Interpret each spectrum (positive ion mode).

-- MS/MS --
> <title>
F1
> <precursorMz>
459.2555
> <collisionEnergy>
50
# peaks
(371.2408 0.206)
(258.1562 0.667) "C10H20N5O3+"
(175.1188 0.173) "C6H15N4O2+"
(158.0929 0.197) "C6H12N3O2+"
(129.1020 0.227) "C6H13N2O+"
(112.0865 0.177) "C5H10N3+"
(86.0962 0.354) "C5H12N+"
(84.0808 0.502) "C5H10N+"
(70.0648 1.000) "C4H8N+"
(56.0495 0.182) "C3H6N+"
Tentative composition C19H35N6O7+. The call may need more than this one scan. RT = 8.7 min

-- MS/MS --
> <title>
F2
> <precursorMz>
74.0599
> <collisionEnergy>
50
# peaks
(74.0599 1.000) "C3H8NO+ precursor"
(58.2579 0.078)
(57.0332 0.472) "C3H5O+"
(56.0493 0.962) "C3H6N+"
(55.9933 0.074)
(55.2968 0.070)
(46.0652 0.103) "C2H8N+"
Ion C3H8NO+, likely [M+H]+ of C3H7NO; structure open. RT = 8.7 min.
Candidates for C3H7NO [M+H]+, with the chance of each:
- Aminoacetone, CC(=O)CN (39%)
- Propanamide, CCC(N)=O (9%)
- 2-aminoprop-2-en-1-ol, C=C(N)CO (3%)
- something else (49%)

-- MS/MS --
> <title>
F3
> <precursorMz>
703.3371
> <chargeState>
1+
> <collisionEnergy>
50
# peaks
(703.3366 1.000) "C30H48N8NaO10+ precursor"
(600.3105 0.255) "C27H43N7NaO7+"
(533.2361 0.121)
(532.6482 0.101)
(436.1757 0.127) "C12H27N7NaO9+"
(404.4892 0.101)
(390.1747 0.157)
(74.9006 0.086)
Ion C30H48N8NaO10+, likely [M+Na]+ of C30H48N8O10; structure open. This scan alone may not settle the call. RT = 8.7 min

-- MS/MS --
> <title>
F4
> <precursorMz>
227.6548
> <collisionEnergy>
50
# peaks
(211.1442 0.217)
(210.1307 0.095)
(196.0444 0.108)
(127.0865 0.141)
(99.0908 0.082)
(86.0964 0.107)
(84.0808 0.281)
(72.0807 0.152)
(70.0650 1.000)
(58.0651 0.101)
Not annotated. RT = 8.7 min

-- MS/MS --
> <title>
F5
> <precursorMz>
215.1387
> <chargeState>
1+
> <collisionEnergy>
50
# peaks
(215.1389 0.032) "C10H19N2O3+ precursor"
(116.0703 0.023)
(72.0806 0.031)
(70.0650 1.000) "C4H8N+"
[M+H]+ of C10H18N2O3; probably H-Pro-Val-OH, CC(C)C(NC(=O)C1CCCN1)C(=O)O or a near isomer. RT = 8.7 min.
Candidates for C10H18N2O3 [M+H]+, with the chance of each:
- H-Pro-Val-OH, CC(C)C(NC(=O)C1CCCN1)C(=O)O (78%)
- something else (22%)

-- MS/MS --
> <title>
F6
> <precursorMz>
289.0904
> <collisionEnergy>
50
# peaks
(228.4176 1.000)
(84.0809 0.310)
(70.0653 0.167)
Composition C11H14N4NaO4+; not identified further. Another ion of the same compound would help confirm this. Some main peaks are unassigned, so the spectrum may be mixed. RT = 8.7 min

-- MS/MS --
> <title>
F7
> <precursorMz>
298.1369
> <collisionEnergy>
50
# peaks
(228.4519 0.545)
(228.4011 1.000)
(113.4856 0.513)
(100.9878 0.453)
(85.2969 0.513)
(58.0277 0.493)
Tentative composition C11H21N3NaO5+. This scan alone may not settle the call. Some main peaks are unassigned, so the spectrum may be mixed. RT = 8.7 min

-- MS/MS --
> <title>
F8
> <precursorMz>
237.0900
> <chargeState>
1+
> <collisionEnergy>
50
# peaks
(150.0581 0.374) "C5H12NO2S+"
(143.0816 0.135) "C6H11N2O2+"
(133.0316 0.256) "C5H9O2S+"
(110.0716 0.073)
(104.0527 0.323) "C4H10NS+"
(102.0553 0.043) "C4H8NO2+"
(87.0549 0.035)
(61.0105 0.179) "C2H5S+"
(60.0442 1.000) "C2H6NO+"
(56.0493 0.309) "C3H6N+"
[M+H]+ of C8H16N2O4S; a weak lead is Serylmethionine, CSCCC(NC(=O)C(N)CO)C(=O)O or something close to it. Likely class: Carboxylic acids and derivatives. RT = 8.7 min.
Candidates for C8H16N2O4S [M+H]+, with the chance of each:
- Serylmethionine, CSCCC(NC(=O)C(N)CO)C(=O)O (65%)
- something else (35%)

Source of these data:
Species: Escherichia coli
Instrument: Thermo Orbitrap Exploris 240
Time: 0 h
Material: culture supernatant
Strain: clinical isolate
Dose: 4x MIC
Data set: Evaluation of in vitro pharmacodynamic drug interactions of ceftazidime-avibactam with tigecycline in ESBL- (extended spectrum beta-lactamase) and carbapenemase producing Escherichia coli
